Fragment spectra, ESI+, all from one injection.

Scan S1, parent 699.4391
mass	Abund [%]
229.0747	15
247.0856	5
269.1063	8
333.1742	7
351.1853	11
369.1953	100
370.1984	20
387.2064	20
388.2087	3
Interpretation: Unassigned. Elutes at 179 s.

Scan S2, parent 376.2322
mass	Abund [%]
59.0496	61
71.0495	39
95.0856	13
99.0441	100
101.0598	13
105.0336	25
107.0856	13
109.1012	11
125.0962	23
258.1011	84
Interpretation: C18H34NO7+; most likely C18H30O7 as [M+NH4]+. No structure assigned. This scan alone may not settle the call. Estimated probability 0.79. Elutes at 177 s.
Peaks:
125.0962 C8H13O+
109.1012 C8H13+
107.0856 C8H11+
105.0336 C7H5O+
101.0598 C5H9O2+
99.0441 C5H7O2+
95.0856 C7H11+
71.0495 C4H7O+
59.0496 C3H7O+

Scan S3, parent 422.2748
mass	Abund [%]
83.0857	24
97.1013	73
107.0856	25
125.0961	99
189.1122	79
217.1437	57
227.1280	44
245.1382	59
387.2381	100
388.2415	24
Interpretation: Best ion formula, uncertain: C20H40NO8+. Elutes at 177 s.
Peaks:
387.2381 C20H35O7+ (H2O + NH3 lost)
245.1382 C12H21O5+
227.1280 C12H19O4+
217.1437 C11H21O4+
189.1122 C9H17O4+
125.0961 C8H13O+
107.0856 C8H11+
97.1013 C7H13+
83.0857 C6H11+

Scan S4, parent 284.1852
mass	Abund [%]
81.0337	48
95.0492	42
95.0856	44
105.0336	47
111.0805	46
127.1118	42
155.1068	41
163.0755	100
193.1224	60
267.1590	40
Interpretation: Best ion formula, uncertain: C15H26NO4+. Estimated probability 0.77. Elutes at 176 s.
Structure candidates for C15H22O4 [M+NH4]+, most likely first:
0.15 CC1C(=O)OC2C1CCC1(C)OC1CCC1(C)OC21
0.85 something else
Peaks:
267.1590 C15H23O4+ (NH3 lost)
193.1224 C12H17O2+ (C3H9NO2 lost)
155.1068 C9H15O2+
127.1118 C8H15O+
111.0805 C7H11O+
105.0336 C7H5O+
95.0856 C7H11+
95.0492 C6H7O+
81.0337 C5H5O+

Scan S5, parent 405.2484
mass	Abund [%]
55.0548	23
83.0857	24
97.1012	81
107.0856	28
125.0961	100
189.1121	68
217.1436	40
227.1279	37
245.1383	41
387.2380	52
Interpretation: Best ion formula, uncertain: C20H37O8+. Elutes at 177 s.
Peaks:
387.2380 C20H35O7+ (H2O lost)
245.1383 C12H21O5+
227.1279 C12H19O4+
217.1436 C11H21O4+
189.1121 C9H17O4+
125.0961 C8H13O+
107.0856 C8H11+
97.1012 C7H13+
83.0857 C6H11+
55.0548 C4H7+

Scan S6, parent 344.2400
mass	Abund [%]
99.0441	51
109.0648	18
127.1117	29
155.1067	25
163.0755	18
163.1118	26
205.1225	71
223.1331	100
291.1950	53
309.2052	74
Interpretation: No annotation. Elutes at 176 s.

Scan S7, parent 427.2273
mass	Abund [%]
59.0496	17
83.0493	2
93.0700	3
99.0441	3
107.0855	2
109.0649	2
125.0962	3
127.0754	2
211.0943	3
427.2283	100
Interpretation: C20H36NaO8+; most likely C20H36O8 as [M+Na]+. No structure assigned. Estimated probability 0.87. Elutes at 178 s.
Peaks:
427.2283 C20H36NaO8+ precursor
211.0943 C9H16NaO4+
127.0754 C7H11O2+
125.0962 C8H13O+
109.0649 C7H9O+
107.0855 C8H11+
99.0441 C5H7O2+
93.0700 C7H9+
83.0493 C5H7O+
59.0496 C3H7O+

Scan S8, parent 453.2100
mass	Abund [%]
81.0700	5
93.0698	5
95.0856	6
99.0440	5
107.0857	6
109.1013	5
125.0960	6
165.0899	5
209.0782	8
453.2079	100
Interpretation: C21H34NaO9+; most likely C21H34O9 as [M+Na]+. No structure assigned. This scan alone may not settle the call. Estimated probability 0.90. Elutes at 178 s.
Peaks:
453.2079 C21H34NaO9+ precursor
209.0782 C9H14NaO4+
125.0960 C8H13O+
109.1013 C8H13+
107.0857 C8H11+
99.0440 C5H7O2+
95.0856 C7H11+
93.0698 C7H9+
81.0700 C6H9+

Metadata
Source: Homo sapiens
Instrument: Q Exactive
Extract: ethanol-water (9:1)
Material: arm skin swab
Time: day 4
Method: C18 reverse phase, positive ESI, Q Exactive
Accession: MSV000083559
